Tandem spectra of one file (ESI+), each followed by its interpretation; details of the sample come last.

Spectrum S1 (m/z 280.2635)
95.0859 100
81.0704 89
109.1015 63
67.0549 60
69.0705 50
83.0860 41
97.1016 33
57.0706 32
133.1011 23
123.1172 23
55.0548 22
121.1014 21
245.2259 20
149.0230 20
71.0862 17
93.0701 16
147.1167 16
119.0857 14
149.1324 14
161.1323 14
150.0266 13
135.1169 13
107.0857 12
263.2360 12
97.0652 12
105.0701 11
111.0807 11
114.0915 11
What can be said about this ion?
Small ions: 149.1324 C11H17+, 135.1169 C10H15+, 123.1172 C9H15+, 121.1014 C9H13+, 114.0915 C6H12NO+, 111.0807 C7H11O+, 109.1015 C8H13+, 107.0857 C8H11+, 97.1016 C7H13+, 97.0652 C6H9O+, 95.0859 C7H11+, 93.0701 C7H9+, 83.0860 C6H11+, 81.0704 C6H9+, 71.0862 C5H11+. Formula: undetermined. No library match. Eluted at 368 s.

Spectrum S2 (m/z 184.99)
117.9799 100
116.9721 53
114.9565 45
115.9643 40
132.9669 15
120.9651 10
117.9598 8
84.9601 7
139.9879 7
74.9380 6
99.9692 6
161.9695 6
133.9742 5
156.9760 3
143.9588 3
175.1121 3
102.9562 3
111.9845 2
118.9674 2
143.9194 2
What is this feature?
Reads as inorganic or metal-containing ion. Eluted at 368 s.

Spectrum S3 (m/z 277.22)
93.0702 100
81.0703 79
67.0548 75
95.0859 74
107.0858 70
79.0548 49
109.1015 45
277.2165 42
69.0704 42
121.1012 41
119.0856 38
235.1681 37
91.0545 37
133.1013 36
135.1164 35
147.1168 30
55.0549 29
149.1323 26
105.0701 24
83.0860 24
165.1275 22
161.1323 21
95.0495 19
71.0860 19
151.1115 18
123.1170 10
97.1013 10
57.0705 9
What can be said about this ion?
Small ions: 71.0860 C5H11+, 69.0704 C5H9+, 67.0548 C5H7+. Formula: undetermined. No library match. Eluted at 371 s.

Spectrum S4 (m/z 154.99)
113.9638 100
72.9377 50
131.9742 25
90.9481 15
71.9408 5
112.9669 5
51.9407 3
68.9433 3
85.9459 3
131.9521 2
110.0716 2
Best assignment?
Reads as inorganic or metal-containing ion. Eluted at 373 s.

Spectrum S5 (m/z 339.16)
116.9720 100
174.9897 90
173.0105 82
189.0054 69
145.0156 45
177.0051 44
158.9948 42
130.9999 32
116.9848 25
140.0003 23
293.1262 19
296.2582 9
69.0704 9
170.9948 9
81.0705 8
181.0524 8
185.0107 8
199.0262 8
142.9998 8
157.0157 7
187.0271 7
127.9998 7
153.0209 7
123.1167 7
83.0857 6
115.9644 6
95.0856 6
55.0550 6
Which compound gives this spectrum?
Small ions: 123.1167 C9H15+, 95.0856 C7H11+, 83.0857 C6H11+, 81.0705 C6H9+, 69.0704 C5H9+. Formula: undetermined. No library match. Eluted at 374 s.

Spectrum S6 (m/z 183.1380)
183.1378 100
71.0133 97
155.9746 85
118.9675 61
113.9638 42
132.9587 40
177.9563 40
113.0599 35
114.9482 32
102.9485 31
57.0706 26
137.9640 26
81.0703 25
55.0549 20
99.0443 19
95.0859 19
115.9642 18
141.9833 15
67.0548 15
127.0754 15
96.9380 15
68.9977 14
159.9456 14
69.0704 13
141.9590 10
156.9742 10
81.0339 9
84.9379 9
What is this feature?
Small ions: 127.0754 C7H11O2+, 113.0599 C6H9O2+, 99.0443 C5H7O2+, 95.0859 C7H11+, 81.0703 C6H9+, 81.0339 C5H5O+, 71.0133 C3H3O2+, 69.0704 C5H9+, 67.0548 C5H7+. Formula: undetermined. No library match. Eluted at 376 s.

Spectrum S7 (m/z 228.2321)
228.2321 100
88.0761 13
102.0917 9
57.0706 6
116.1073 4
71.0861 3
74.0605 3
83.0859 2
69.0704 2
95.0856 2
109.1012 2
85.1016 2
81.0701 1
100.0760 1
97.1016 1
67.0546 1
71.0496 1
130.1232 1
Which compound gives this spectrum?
Small ions: 116.1073 C6H14NO+, 102.0917 C5H12NO+, 100.0760 C5H10NO+, 97.1016 C7H13+, 88.0761 C4H10NO+, 85.1016 C6H13+, 83.0859 C6H11+, 74.0605 C3H8NO+, 71.0861 C5H11+, 71.0496 C4H7O+, 69.0704 C5H9+. Formula: undetermined. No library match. Eluted at 378 s.

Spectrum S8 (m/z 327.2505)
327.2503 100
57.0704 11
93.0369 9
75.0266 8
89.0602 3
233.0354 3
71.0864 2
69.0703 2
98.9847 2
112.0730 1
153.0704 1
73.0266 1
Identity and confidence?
Small ions: 89.0602 C4H9O2+, 69.0703 C5H9+, 57.0704 C4H9+. Often a marker: 89.0602 (polyethylene glycol unit); isomers are possible. Formula: undetermined. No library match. Eluted at 379 s.

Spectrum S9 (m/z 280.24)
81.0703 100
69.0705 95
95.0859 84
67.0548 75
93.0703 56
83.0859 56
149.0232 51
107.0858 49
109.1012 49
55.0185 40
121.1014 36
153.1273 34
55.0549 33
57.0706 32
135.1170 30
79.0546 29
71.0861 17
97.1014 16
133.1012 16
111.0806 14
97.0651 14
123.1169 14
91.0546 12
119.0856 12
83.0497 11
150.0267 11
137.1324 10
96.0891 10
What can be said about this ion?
Small ions: 153.1273 C10H17O+, 137.1324 C10H17+, 135.1170 C10H15+, 133.1012 C10H13+, 123.1169 C9H15+, 121.1014 C9H13+, 119.0856 C9H11+, 111.0806 C7H11O+, 109.1012 C8H13+, 107.0858 C8H11+, 97.1014 C7H13+, 97.0651 C6H9O+, 95.0859 C7H11+, 93.0703 C7H9+, 91.0546 C7H7+, 83.0859 C6H11+, 83.0497 C5H7O+, 81.0703 C6H9+, 79.0546 C6H7+, 71.0861 C5H11+, 69.0705 C5H9+, 67.0548 C5H7+. Formula: undetermined. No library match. Eluted at 380 s.

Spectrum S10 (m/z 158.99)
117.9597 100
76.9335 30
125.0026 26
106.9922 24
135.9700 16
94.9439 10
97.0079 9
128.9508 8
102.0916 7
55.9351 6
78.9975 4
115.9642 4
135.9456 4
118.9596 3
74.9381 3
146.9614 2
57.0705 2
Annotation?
Reads as inorganic or metal-containing ion. Eluted at 381 s.

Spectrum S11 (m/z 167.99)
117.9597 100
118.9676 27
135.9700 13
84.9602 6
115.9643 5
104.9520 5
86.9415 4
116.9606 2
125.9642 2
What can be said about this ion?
Reads as inorganic or metal-containing ion. Eluted at 382 s.

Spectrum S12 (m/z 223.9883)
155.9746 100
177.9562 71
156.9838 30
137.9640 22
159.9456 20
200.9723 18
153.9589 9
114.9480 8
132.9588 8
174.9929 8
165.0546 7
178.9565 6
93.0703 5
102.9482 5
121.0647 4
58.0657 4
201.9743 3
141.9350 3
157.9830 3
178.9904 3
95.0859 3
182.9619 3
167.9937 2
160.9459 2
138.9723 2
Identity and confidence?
Reads as inorganic or metal-containing ion. Eluted at 385 s.

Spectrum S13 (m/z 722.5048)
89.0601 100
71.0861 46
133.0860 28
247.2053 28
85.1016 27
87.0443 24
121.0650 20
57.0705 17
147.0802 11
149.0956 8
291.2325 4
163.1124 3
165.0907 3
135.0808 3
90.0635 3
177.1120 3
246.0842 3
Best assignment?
Small ions: 133.0860 C6H13O3+, 121.0650 C8H9O+, 89.0601 C4H9O2+, 87.0443 C4H7O2+, 85.1016 C6H13+, 71.0861 C5H11+. Often a marker: 133.0860 (polyethylene glycol unit), 89.0601 (polyethylene glycol unit); isomers are possible. Formula: undetermined. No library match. Eluted at 386 s.

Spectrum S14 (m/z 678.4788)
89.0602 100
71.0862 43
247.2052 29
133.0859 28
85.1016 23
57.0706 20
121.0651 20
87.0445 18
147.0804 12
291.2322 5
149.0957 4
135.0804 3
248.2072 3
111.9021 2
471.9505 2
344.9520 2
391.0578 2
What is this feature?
Small ions: 147.0804 C10H11O+, 133.0859 C6H13O3+, 121.0651 C8H9O+, 89.0602 C4H9O2+, 87.0445 C4H7O2+, 85.1016 C6H13+. Often a marker: 133.0859 (polyethylene glycol unit), 89.0602 (polyethylene glycol unit); isomers are possible. Formula: undetermined. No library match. Eluted at 386 s.

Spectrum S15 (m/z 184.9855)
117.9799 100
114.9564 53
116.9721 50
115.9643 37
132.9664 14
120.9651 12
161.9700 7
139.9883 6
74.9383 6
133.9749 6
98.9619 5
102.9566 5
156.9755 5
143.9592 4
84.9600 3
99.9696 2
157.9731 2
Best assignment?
Reads as inorganic or metal-containing ion. Eluted at 393 s.

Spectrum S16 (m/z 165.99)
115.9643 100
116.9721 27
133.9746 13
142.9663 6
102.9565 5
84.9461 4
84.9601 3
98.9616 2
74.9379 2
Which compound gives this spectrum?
Reads as inorganic or metal-containing ion. Eluted at 394 s.

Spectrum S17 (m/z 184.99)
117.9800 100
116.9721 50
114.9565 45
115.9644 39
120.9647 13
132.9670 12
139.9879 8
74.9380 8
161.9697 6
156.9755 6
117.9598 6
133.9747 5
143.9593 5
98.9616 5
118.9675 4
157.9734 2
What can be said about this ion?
Reads as inorganic or metal-containing ion. Eluted at 397 s.

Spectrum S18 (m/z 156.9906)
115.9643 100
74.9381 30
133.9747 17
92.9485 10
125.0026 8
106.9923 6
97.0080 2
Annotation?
Reads as inorganic or metal-containing ion. Eluted at 397 s.

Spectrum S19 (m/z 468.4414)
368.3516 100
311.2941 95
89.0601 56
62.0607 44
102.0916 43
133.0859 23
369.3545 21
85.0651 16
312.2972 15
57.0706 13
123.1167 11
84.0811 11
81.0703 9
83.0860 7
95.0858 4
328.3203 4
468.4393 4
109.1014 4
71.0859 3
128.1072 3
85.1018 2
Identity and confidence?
Small ions: 133.0859 C6H13O3+, 123.1167 C9H15+, 102.0916 C5H12NO+, 89.0601 C4H9O2+, 85.0651 C5H9O+, 84.0811 C5H10N+, 83.0860 C6H11+, 81.0703 C6H9+. Often a marker: 133.0859 (polyethylene glycol unit), 89.0601 (polyethylene glycol unit); isomers are possible. Formula: undetermined. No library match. Eluted at 401 s.

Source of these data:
Source: Euphorbiaceae
Instrument: Q-Exactive Plus
Preparation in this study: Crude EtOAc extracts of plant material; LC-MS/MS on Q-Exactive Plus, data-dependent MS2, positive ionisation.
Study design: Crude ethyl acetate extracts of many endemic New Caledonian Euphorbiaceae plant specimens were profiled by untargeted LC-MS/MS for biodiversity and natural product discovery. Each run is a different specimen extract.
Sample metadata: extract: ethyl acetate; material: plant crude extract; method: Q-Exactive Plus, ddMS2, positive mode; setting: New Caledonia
Study: New Caledonian Euphorbiaceae part2
